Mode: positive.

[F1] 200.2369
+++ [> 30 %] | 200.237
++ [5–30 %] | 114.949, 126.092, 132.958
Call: Best ion formula, uncertain: C13H30N+. Retention time: 9.1 min.

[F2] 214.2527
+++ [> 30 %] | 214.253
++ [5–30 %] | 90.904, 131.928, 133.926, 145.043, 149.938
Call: Ion formula C14H32N+; adduct and structure open. Retention time: 5.8 min.

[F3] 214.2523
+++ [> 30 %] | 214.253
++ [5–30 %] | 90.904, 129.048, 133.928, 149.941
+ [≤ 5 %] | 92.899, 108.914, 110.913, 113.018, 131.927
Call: Reads as inorganic or metal-containing ion. Confidence 0.80. Retention time: 9.0 min.

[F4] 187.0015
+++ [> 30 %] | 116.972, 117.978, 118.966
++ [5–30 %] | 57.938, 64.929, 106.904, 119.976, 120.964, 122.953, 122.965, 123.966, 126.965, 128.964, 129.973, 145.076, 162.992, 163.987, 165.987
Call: Reads as inorganic or metal-containing ion. Confidence 0.65. Retention time: 11.5 min.

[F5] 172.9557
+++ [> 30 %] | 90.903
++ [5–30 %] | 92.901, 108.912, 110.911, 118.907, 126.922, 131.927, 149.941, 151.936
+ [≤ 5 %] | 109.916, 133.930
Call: Reads as inorganic or metal-containing ion. Confidence 0.80. Retention time: 8.5 min.

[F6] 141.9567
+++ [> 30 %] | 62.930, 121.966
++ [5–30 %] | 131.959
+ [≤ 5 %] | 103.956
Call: Reads as inorganic or metal-containing ion. Confidence 0.80. Retention time: 9.2 min.

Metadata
Mass spectrometer: maXis
Study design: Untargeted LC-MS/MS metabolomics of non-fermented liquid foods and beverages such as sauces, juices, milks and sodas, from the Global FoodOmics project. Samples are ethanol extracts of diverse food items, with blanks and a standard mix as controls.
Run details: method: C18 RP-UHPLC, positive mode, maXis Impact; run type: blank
Dataset: GFOP - Food - Plate8 normalLQ
